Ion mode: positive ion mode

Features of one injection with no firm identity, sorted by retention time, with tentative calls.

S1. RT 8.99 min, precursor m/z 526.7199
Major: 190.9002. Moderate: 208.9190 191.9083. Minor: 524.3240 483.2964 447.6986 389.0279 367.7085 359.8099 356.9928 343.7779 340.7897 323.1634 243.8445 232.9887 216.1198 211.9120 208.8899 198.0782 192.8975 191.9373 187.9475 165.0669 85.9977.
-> Reads as inorganic or metal-containing ion.

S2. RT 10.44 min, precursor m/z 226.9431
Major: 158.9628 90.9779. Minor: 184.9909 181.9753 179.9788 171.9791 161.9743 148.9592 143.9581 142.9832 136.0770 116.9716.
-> Reads as inorganic or metal-containing ion.

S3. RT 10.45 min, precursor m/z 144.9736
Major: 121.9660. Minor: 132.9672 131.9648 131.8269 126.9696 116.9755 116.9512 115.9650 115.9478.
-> Reads as inorganic or metal-containing ion.
